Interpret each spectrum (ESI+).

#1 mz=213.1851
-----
(213.185,13) (C13H25O2+ precursor)
(195.174,14) (C13H23O+ (H2O lost))
(195.138,7)
(177.164,98) (C13H21+ (2 H2O lost))
(149.133,6) (C11H17+ (C2H8O2 lost))
(137.133,29) (C10H17+ (C3H8O2 lost))
(135.117,25) (C10H15+ (C3H10O2 lost))
(125.096,8) (C8H13O+ (C5H12O lost))
(123.117,18) (C9H15+ (C4H10O2 lost))
(121.102,71)
(119.050,75)
(111.081,7) (C7H11O+ (C6H14O lost))
(109.102,31) (C8H13+ (C5H12O2 lost))
(107.086,50) (C8H11+ (C5H14O2 lost))
(99.081,17) (C6H11O+ (C7H14O lost))
(97.102,13) (C7H13+ (C6H12O2 lost))
(95.086,100) (C7H11+ (C6H14O2 lost))
(93.070,29) (C7H9+ (C6H16O2 lost))
(91.055,64) (C7H7+ (C6H18O2 lost))
(85.066,11) (C5H9O+ (C8H16O lost))
(83.086,25) (C6H11+ (C7H14O2 lost))
(81.071,58) (C6H9+ (C7H16O2 lost))
(79.055,18) (C6H7+ (C7H18O2 lost))
(71.050,15) (C4H7O+ (C9H18O lost))
(69.071,32) (C5H9+ (C8H16O2 lost))
(67.055,20) (C5H7+ (C8H18O2 lost))
(57.071,11) (C4H9+ (C9H16O2 lost))
(55.055,22) (C4H7+ (C9H18O2 lost))
-----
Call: Likely formula C13H24O2 ([M+H]+, ion C13H25O2+). CE 27.5.

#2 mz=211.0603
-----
(211.060,54) (C10H11O5+ precursor)
(193.086,23)
(193.050,100) (C10H9O4+ (H2O lost))
(175.039,7) (C10H7O3+ (2 H2O lost))
(169.050,4)
(165.055,16) (C9H9O3+ (CH2O2 lost))
(151.039,37) (C8H7O3+ (C2H4O2 lost))
(147.081,10)
(147.044,16) (C9H7O2+ (CH2O2 + H2O lost))
(137.060,3)
(133.065,11) (C9H9O+ (CH2O4 lost))
(129.070,6)
(127.039,4) (C6H7O3+ (C4H4O2 lost))
(123.044,15) (C7H7O2+ (C3H4O3 lost))
(119.086,6)
(119.049,4)
(109.029,8) (C6H5O2+ (C4H6O3 lost))
(105.070,5) (C8H9+ (C2H2O5 lost))
(105.034,3)
(95.050,3)
(91.055,10) (C7H7+ (C3H4O5 lost))
(85.029,19) (C4H5O2+ (C6H6O3 lost))
(81.034,3)
(79.055,2)
(68.998,3)
(67.019,2)
-----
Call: [M+H]+ of C10H10O5; best candidate, uncertain: 2,4-diacetylphloroglucinol, CC(=O)c1c(O)cc(O)c(C(C)=O)c1O. Likely class: Organooxygen compounds. CE 27.5.
Possible structures for C10H10O5 [M+H]+ (probability): 2,4-diacetylphloroglucinol, CC(=O)c1c(O)cc(O)c(C(C)=O)c1O (57%); 3,5-diacetyl-4-hydroxy-6-methylpyran-2-one, CC(=O)c1c(C)oc(=O)c(C(C)=O)c1O (6%); other (37%)

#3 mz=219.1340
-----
(219.134,9) (C9H19N2O4+ precursor)
(202.107,3)
(201.123,15) (C9H17N2O3+ (H2O lost))
(184.097,15) (C9H14NO3+ (H2O + NH3 lost))
(177.007,2)
(176.071,7)
(160.076,100)
(156.102,3)
(155.118,3)
(132.081,6)
(130.050,5) (C5H8NO3+ (C4H11NO lost))
(116.986,4)
(115.055,3)
(98.976,13)
(90.092,11) (C4H12NO+ (C5H7NO3 lost))
(86.097,38) (C5H12N+ (C4H7NO4 lost))
(84.045,25) (C4H6NO+ (C5H13NO3 lost))
(74.061,3)
(72.082,54) (C4H10N+ (C5H9NO4 lost))
(60.082,6) (C3H10N+ (C6H9NO4 lost))
(58.066,42) (C3H8N+ (C6H11NO4 lost))
(56.965,2)
(55.055,6) (C4H7+ (C5H12N2O4 lost))
-----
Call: Likely formula C9H18N2O4 ([M+H]+, ion C9H19N2O4+). Likely class: Carboxylic acids and derivatives. CE 27.5.

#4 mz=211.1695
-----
(211.169,16) (C13H23O2+ precursor)
(123.117,74) (C9H15+ (C4H8O2 lost))
(97.992,4)
(95.086,6) (C7H11+ (C6H12O2 lost))
(81.071,100) (C6H9+ (C7H14O2 lost))
(79.055,6) (C6H7+ (C7H16O2 lost))
(71.050,7) (C4H7O+ (C9H16O lost))
(67.055,15) (C5H7+ (C8H16O2 lost))
(58.066,2)
(57.071,2)
(56.966,8)
(55.055,2)
-----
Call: Likely formula C13H22O2 ([M+H]+, ion C13H23O2+). CE 27.5.

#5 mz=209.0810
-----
(209.081,85) (C11H13O4+ precursor)
(191.107,10)
(191.070,52) (C11H11O3+ (H2O lost))
(181.122,10)
(181.086,13) (C10H13O3+ (CO lost))
(177.055,100) (C10H9O3+ feruloyl acylium)
(163.076,16) (C10H11O2+ (CH2O2 lost))
(153.055,30) (C8H9O3+ (C3H4O lost))
(149.060,62) (C9H9O2+ (C2H4O2 lost))
(148.052,14) (C9H8O2+•)
(147.044,15) (C9H7O2+ coumaroyl acylium)
(145.028,31) (C9H5O2+ (C2H8O2 lost))
(134.037,10) (C8H6O2+•)
(131.049,30) (C9H7O+ (C2H6O3 lost))
(125.060,11) (C7H9O2+ (C4H4O2 lost))
(121.065,35) (C8H9O+ (C3H4O3 lost))
(117.034,24) (C8H5O+ (C3H8O3 lost))
(111.045,15) (C6H7O2+ (C5H6O2 lost))
(107.050,15) (C7H7O+ (C4H6O3 lost))
(106.042,8)
(103.055,39) (C8H7+ (C3H6O4 lost))
(93.071,18) (C7H9+ (C4H4O4 lost))
(91.055,34) (C7H7+ benzyl/tropylium)
(89.039,14) (C7H5+ (C4H8O4 lost))
(83.050,12) (C5H7O+ (C6H6O3 lost))
(79.055,9) (C6H7+ (C5H6O4 lost))
(57.071,22) (C4H9+ (C7H4O4 lost))
(55.019,96) (C3H3O+ (C8H10O3 lost))
-----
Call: [M+H]+ of C11H12O4, probably Sinapaldehyde, COc1cc(C=CC=O)cc(OC)c1O. Likely class: Phenols. CE 27.5.
Possible structures for C11H12O4 [M+H]+ (probability): Sinapaldehyde, COc1cc(C=CC=O)cc(OC)c1O (83%); other (17%)

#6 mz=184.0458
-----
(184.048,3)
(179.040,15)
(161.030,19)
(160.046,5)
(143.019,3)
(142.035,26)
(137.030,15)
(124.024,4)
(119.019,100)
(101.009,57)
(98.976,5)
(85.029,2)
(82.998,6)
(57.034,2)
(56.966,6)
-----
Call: Probably not a sample metabolite as such: magnesium adduct ion, MgC6H10NO4+. CE 27.5.

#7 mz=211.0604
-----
(211.060,49) (C10H11O5+ precursor)
(193.050,100) (C10H9O4+ (H2O lost))
(175.039,7) (C10H7O3+ (2 H2O lost))
(169.050,4) (C8H9O4+ (C2H2O lost))
(167.071,3)
(165.055,16) (C9H9O3+ (CH2O2 lost))
(151.039,38) (C8H7O3+ (C2H4O2 lost))
(147.044,18) (C9H7O2+ (CH2O2 + H2O lost))
(133.101,4)
(127.039,4)
(123.044,15) (C7H7O2+ (C3H4O3 lost))
(119.050,4) (C8H7O+ (C2H4O4 lost))
(109.029,8) (C6H5O2+ (C4H6O3 lost))
(105.034,3)
(95.050,4)
(91.055,7) (C7H7+ (C3H4O5 lost))
(85.029,18) (C4H5O2+ (C6H6O3 lost))
(81.034,2)
(68.998,3)
(67.019,3)
-----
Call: [M+H]+ of C10H10O5; best candidate, uncertain: 2,4-diacetylphloroglucinol, CC(=O)c1c(O)cc(O)c(C(C)=O)c1O. Likely class: Organooxygen compounds. CE 27.5.
Possible structures for C10H10O5 [M+H]+ (probability): 2,4-diacetylphloroglucinol, CC(=O)c1c(O)cc(O)c(C(C)=O)c1O (58%); 3,5-diacetyl-4-hydroxy-6-methylpyran-2-one, CC(=O)c1c(C)oc(=O)c(C(C)=O)c1O (6%); other (36%)

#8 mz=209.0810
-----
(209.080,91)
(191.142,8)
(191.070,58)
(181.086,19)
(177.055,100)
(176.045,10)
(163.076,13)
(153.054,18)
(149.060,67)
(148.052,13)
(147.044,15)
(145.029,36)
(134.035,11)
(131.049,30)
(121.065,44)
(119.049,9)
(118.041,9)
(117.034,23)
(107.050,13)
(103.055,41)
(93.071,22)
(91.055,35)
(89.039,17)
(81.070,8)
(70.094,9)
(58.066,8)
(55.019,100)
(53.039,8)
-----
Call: Neutral losses: H2O to 191.070, CO to 181.086, CH4O to 177.055, C2H4O2 to 149.060. Low-mass fragments fit 121.065 C8H9O+, 107.050 C7H7O+, 103.055 C8H7+, 93.071 C7H9+, 91.055 C7H7+, 89.039 C7H5+, 81.070 C6H9+, 58.066 C3H8N+, 53.039 C4H5+. CE 27.5.

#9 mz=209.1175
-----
(209.117,69) (C12H17O3+ precursor)
(194.004,10)
(191.107,35) (C12H15O2+ (H2O lost))
(167.071,7) (C9H11O3+ (C3H6 lost))
(163.112,25) (C11H15O+ (CH2O2 lost))
(153.055,11) (C8H9O3+ (C4H8 lost))
(149.096,82) (C10H13O+ (C2H4O2 lost))
(149.060,8) (C9H9O2+ (C3H8O lost))
(145.101,37) (C11H13+ (CH2O2 + H2O lost))
(131.086,100) (C10H11+ (C2H6O3 lost))
(121.102,30) (C9H13+ (C3H4O3 lost))
(121.065,41) (C8H9O+ (C4H8O2 lost))
(119.086,8) (C9H11+ (C3H6O3 lost))
(117.070,8) (C9H9+ (C3H8O3 lost))
(107.086,53) (C8H11+ (C4H6O3 lost))
(107.050,16) (C7H7O+ (C5H10O2 lost))
(105.070,23) (C8H9+ (C4H8O3 lost))
(97.065,7) (C6H9O+ (C6H8O2 lost))
(95.050,9) (C6H7O+ (C6H10O2 lost))
(93.071,39) (C7H9+ (C5H8O3 lost))
(91.055,26) (C7H7+ (C5H10O3 lost))
(83.050,10) (C5H7O+ (C7H10O2 lost))
(81.071,8) (C6H9+ (C6H8O3 lost))
(79.055,39) (C6H7+ (C6H10O3 lost))
(71.050,23) (C4H7O+ (C8H10O2 lost))
(69.071,16) (C5H9+ (C7H8O3 lost))
(67.055,8) (C5H7+ (C7H10O3 lost))
(55.055,6) (C4H7+ (C8H10O3 lost))
-----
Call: Tentatively 12-hydroxyjasmonic acid, O=C(O)CC1CCC(=O)C1CC=CCCO or a related isomer (C12H18O4, [M+H-H2O]+). CE 27.5.
Possible structures for C12H18O4 [M+H-H2O]+ (probability): 12-hydroxyjasmonic acid, O=C(O)CC1CCC(=O)C1CC=CCCO (23%); 4'-hydroxyjasmonic acid, CC(O)C=CCC1C(=O)CCC1CC(=O)O (6%); other (71%)

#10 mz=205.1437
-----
(188.071,9)
(169.122,14) (C10H17O2+ (2 H2O lost))
(162.055,11)
(160.076,33)
(159.119,9)
(157.122,9) (C9H17O2+ (CH4O2 lost))
(151.112,23) (C10H15O+ (3 H2O lost))
(149.024,28)
(146.060,10)
(139.112,12) (C9H15O+ (CH6O3 lost))
(123.117,29) (C9H15+ (CH6O4 lost))
(121.102,9) (C9H13+ (CH8O4 lost))
(109.102,21) (C8H13+ (C2H8O4 lost))
(107.086,20) (C8H11+ (C2H10O4 lost))
(105.070,9) (C8H9+ (C2H12O4 lost))
(97.029,8) (C5H5O2+ (C5H16O2 lost))
(93.071,9) (C7H9+ (C3H12O4 lost))
(85.029,12) (C4H5O2+ (C6H16O2 lost))
(83.050,9) (C5H7O+ (C5H14O3 lost))
(81.071,100) (C6H9+ (C4H12O4 lost))
(79.055,16) (C6H7+ (C4H14O4 lost))
(73.085,8)
(72.082,14)
(71.050,24) (C4H7O+ (C6H14O3 lost))
(69.071,19) (C5H9+ (C5H12O4 lost))
(67.055,10) (C5H7+ (C5H14O4 lost))
(58.066,50)
(57.071,9) (C4H9+ (C6H12O4 lost))
-----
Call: Likely formula C10H20O4 ([M+H]+, ion C10H21O4+). CE 27.5.

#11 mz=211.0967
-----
(211.098,11) (C11H15O4+ precursor)
(193.123,2)
(193.050,6)
(167.071,8) (C9H11O3+ (C2H4O lost))
(155.071,3)
(151.112,5)
(151.039,3)
(147.117,3)
(137.060,3)
(133.102,5) (C10H13+ (CH2O4 lost))
(121.102,3)
(119.086,3)
(109.102,4) (C8H13+ (C3H2O4 lost))
(109.065,3)
(107.086,3)
(105.071,4) (C8H9+ (C3H6O4 lost))
(95.086,4) (C7H11+ (C4H4O4 lost))
(95.050,4) (C6H7O+ (C5H8O3 lost))
(93.070,3)
(91.055,5) (C7H7+ (C4H8O4 lost))
(81.071,5) (C6H9+ (C5H6O4 lost))
(79.055,2)
(72.082,2)
(69.071,3)
(67.055,3)
(58.066,6)
(57.034,100) (C3H5O+ (C8H10O3 lost))
(55.055,3)
-----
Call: Likely formula C11H14O4 ([M+H]+, ion C11H15O4+). CE 27.5.

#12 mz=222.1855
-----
(222.186,100) (C14H24NO+ precursor)
(166.123,5) (C10H16NO+ (C4H8 lost))
(158.012,6)
(149.096,16) (C10H13O+ (C4H11N lost))
(131.086,5)
(128.107,5) (C7H14NO+ (C7H10 lost))
(123.117,17) (C9H15+ (C5H9NO lost))
(121.102,17) (C9H13+ (C5H11NO lost))
(116.986,12)
(110.061,5) (C6H8NO+ (C8H16 lost))
(107.086,65) (C8H11+ (C6H13NO lost))
(107.049,7) (C7H7O+ (C7H17N lost))
(105.071,15) (C8H9+ (C6H15NO lost))
(98.976,21)
(98.060,5) (C5H8NO+ (C9H16 lost))
(95.086,5) (C7H11+ (C7H13NO lost))
(93.071,25) (C7H9+ (C7H15NO lost))
(91.055,11) (C7H7+ (C7H17NO lost))
(81.071,59) (C6H9+ (C8H15NO lost))
(79.055,48) (C6H7+ (C8H17NO lost))
(74.097,33) (C4H12N+ (C10H12O lost))
(72.082,6) (C4H10N+ (C10H14O lost))
(72.045,7) (C3H6NO+ (C11H18 lost))
(69.071,7) (C5H9+ (C9H15NO lost))
(67.055,39) (C5H7+ (C9H17NO lost))
(57.071,67) (C4H9+ (C10H15NO lost))
(55.055,10) (C4H7+ (C10H17NO lost))
(55.019,4) (C3H3O+ (C11H21N lost))
-----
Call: Likely formula C14H23NO ([M+H]+, ion C14H24NO+). CE 27.5.

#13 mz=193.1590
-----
(193.159,100) (C13H21O+ precursor)
(175.148,71) (C13H19+ (H2O lost))
(161.060,98)
(147.117,13) (C11H15+ (C2H6O lost))
(135.117,55) (C10H15+ (C3H6O lost))
(133.101,50) (C10H13+ (C3H8O lost))
(133.065,73)
(123.117,41) (C9H15+ (C4H6O lost))
(123.081,29) (C8H11O+ (C5H10 lost))
(121.102,15) (C9H13+ (C4H8O lost))
(119.086,46) (C9H11+ (C4H10O lost))
(115.055,17)
(109.102,36) (C8H13+ (C5H8O lost))
(109.065,25) (C7H9O+ (C6H12 lost))
(107.086,40) (C8H11+ (C5H10O lost))
(105.070,97) (C8H9+ (C5H12O lost))
(103.055,13) (C8H7+ (C5H14O lost))
(95.086,40) (C7H11+ (C6H10O lost))
(95.050,16) (C6H7O+ (C7H14 lost))
(93.071,31) (C7H9+ (C6H12O lost))
(91.055,19) (C7H7+ (C6H14O lost))
(85.065,16) (C5H9O+ (C8H12 lost))
(81.071,34) (C6H9+ (C7H12O lost))
(79.055,21) (C6H7+ (C7H14O lost))
(72.045,15)
(71.050,44) (C4H7O+ (C9H14 lost))
(69.071,25) (C5H9+ (C8H12O lost))
(67.055,17) (C5H7+ (C8H14O lost))
-----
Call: Composition C13H21O+; not identified further. CE 27.5.

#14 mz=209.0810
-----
(209.080,80) (C11H13O4+ precursor)
(194.094,30)
(191.070,45) (C11H11O3+ (H2O lost))
(181.086,53) (C10H13O3+ (CO lost))
(179.070,16) (C10H11O3+ (CH2O lost))
(178.099,27)
(177.055,100) (C10H9O3+ feruloyl acylium)
(168.078,14) (C9H12O3+•)
(166.063,11) (C9H10O3+•)
(163.076,24) (C10H11O2+ (CH2O2 lost))
(153.055,22) (C8H9O3+ (C3H4O lost))
(151.075,13) (C9H11O2+ (C2H2O2 lost))
(149.060,57) (C9H9O2+ (C2H4O2 lost))
(148.052,20) (C9H8O2+•)
(147.044,24) (C9H7O2+ coumaroyl acylium)
(145.029,34) (C9H5O2+ (C2H8O2 lost))
(135.081,10) (C9H11O+ (C2H2O3 lost))
(134.037,13) (C8H6O2+•)
(131.049,30) (C9H7O+ (C2H6O3 lost))
(121.065,47) (C8H9O+ (C3H4O3 lost))
(119.050,13) (C8H7O+ (C3H6O3 lost))
(117.034,17) (C8H5O+ (C3H8O3 lost))
(107.050,19) (C7H7O+ (C4H6O3 lost))
(103.055,41) (C8H7+ (C3H6O4 lost))
(93.071,22) (C7H9+ (C4H4O4 lost))
(91.055,39) (C7H7+ benzyl/tropylium)
(89.039,12) (C7H5+ (C4H8O4 lost))
(55.019,95) (C3H3O+ (C8H10O3 lost))
-----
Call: [M+H]+ of C11H12O4, probably Sinapaldehyde, COc1cc(C=CC=O)cc(OC)c1O. Likely class: Phenols. CE 27.5.
Possible structures for C11H12O4 [M+H]+ (probability): Sinapaldehyde, COc1cc(C=CC=O)cc(OC)c1O (82%); other (18%)

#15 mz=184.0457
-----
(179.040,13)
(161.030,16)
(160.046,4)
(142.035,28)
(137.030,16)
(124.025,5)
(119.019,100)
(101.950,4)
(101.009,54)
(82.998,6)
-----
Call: Probably not a sample metabolite as such: magnesium adduct ion, MgC6H10NO4+. CE 27.5.

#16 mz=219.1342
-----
(219.134,17) (C9H19N2O4+ precursor)
(203.143,3)
(201.124,7) (C9H17N2O3+ (H2O lost))
(177.007,5)
(173.129,31) (C8H17N2O2+ (CH2O2 lost))
(158.997,6)
(158.118,3)
(137.024,6)
(134.997,3)
(132.102,53) (C6H14NO2+ (C3H5NO2 lost))
(128.107,2)
(116.986,14)
(98.976,48)
(87.056,4) (C3H7N2O+ (C6H12O3 lost))
(86.097,66) (C5H12N+ (C4H7NO4 lost))
(60.045,100) (C2H6NO+ (C7H13NO3 lost))
(56.966,6)
-----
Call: Tentatively Serylleucine, CC(C)CC(NC(=O)C(N)CO)C(=O)O or a related isomer (C9H18N2O4, [M+H]+). Likely class: Carboxylic acids and derivatives. CE 27.5.
Possible structures for C9H18N2O4 [M+H]+ (probability): Serylleucine, CC(C)CC(NC(=O)C(N)CO)C(=O)O (63%); Ser-Ile, CCC(C)C(NC(=O)C(N)CO)C(=O)O (5%); other (32%)

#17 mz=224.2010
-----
(224.201,88) (C14H26NO+ precursor)
(168.139,4)
(156.138,5) (C9H18NO+ (C5H8 lost))
(154.122,8) (C9H16NO+ (C5H10 lost))
(151.112,8) (C10H15O+ (C4H11N lost))
(142.123,6) (C8H16NO+ (C6H10 lost))
(133.102,10)
(125.132,5) (C9H17+ (C5H9NO lost))
(124.120,4)
(123.117,8) (C9H15+ (C5H11NO lost))
(109.102,41) (C8H13+ (C6H13NO lost))
(107.086,7) (C8H11+ (C6H15NO lost))
(105.070,7) (C8H9+ (C6H17NO lost))
(101.950,5)
(100.076,7) (C5H10NO+ (C9H16 lost))
(98.061,21) (C5H8NO+ (C9H18 lost))
(95.086,10) (C7H11+ (C7H15NO lost))
(91.055,4)
(86.061,5) (C4H8NO+ (C10H18 lost))
(83.086,19) (C6H11+ (C8H15NO lost))
(83.050,6) (C5H7O+ (C9H19N lost))
(81.071,20) (C6H9+ (C8H17NO lost))
(74.097,65) (C4H12N+ (C10H14O lost))
(72.081,5) (C4H10N+ (C10H16O lost))
(69.071,46) (C5H9+ (C9H17NO lost))
(67.055,27) (C5H7+ (C9H19NO lost))
(57.071,100) (C4H9+ (C10H17NO lost))
(55.055,16) (C4H7+ (C10H19NO lost))
-----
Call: Likely the lipid FA 10:2 amide of isobutylamine (C14H25NO, [M+H]+). CE 27.5.

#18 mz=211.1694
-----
(211.169,14) (C13H23O2+ precursor)
(123.117,68) (C9H15+ (C4H8O2 lost))
(119.050,3)
(97.992,2)
(95.086,5) (C7H11+ (C6H12O2 lost))
(91.055,2)
(81.071,100) (C6H9+ (C7H14O2 lost))
(79.055,7) (C6H7+ (C7H16O2 lost))
(71.050,6) (C4H7O+ (C9H16O lost))
(67.055,16) (C5H7+ (C8H16O2 lost))
(57.071,3)
(56.966,6)
(55.055,3)
-----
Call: Likely formula C13H22O2 ([M+H]+, ion C13H23O2+). CE 27.5.

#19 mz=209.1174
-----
(209.117,67) (C12H17O3+ precursor)
(191.143,13)
(191.107,38) (C12H15O2+ (H2O lost))
(177.055,12)
(163.112,28) (C11H15O+ (CH2O2 lost))
(153.091,19) (C9H13O2+ (C3H4O lost))
(153.055,15) (C8H9O3+ (C4H8 lost))
(149.096,78) (C10H13O+ (C2H4O2 lost))
(149.060,13) (C9H9O2+ (C3H8O lost))
(145.101,38) (C11H13+ (CH2O2 + H2O lost))
(131.086,100) (C10H11+ (C2H6O3 lost))
(121.102,37) (C9H13+ (C3H4O3 lost))
(121.065,44) (C8H9O+ (C4H8O2 lost))
(119.086,12) (C9H11+ (C3H6O3 lost))
(109.065,78) (C7H9O+ (C5H8O2 lost))
(107.086,62) (C8H11+ (C4H6O3 lost))
(107.050,23) (C7H7O+ (C5H10O2 lost))
(105.070,28) (C8H9+ (C4H8O3 lost))
(99.045,17) (C5H7O2+ (C7H10O lost))
(95.050,29) (C6H7O+ (C6H10O2 lost))
(93.071,51) (C7H9+ (C5H8O3 lost))
(91.055,29) (C7H7+ (C5H10O3 lost))
(83.050,14) (C5H7O+ (C7H10O2 lost))
(81.071,15) (C6H9+ (C6H8O3 lost))
(79.055,47) (C6H7+ (C6H10O3 lost))
(71.050,29) (C4H7O+ (C8H10O2 lost))
(69.071,18) (C5H9+ (C7H8O3 lost))
(55.019,13) (C3H3O+ (C9H14O2 lost))
-----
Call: Tentatively 12-hydroxyjasmonic acid, O=C(O)CC1CCC(=O)C1CC=CCCO or a related isomer (C12H18O4, [M+H-H2O]+). CE 27.5.
Possible structures for C12H18O4 [M+H-H2O]+ (probability): 12-hydroxyjasmonic acid, O=C(O)CC1CCC(=O)C1CC=CCCO (22%); 4'-hydroxyjasmonic acid, CC(O)C=CCC1C(=O)CCC1CC(=O)O (6%); other (72%)

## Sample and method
Study organism: Zanthoxylum armatum
MS platform: Q Exactive
Dataset: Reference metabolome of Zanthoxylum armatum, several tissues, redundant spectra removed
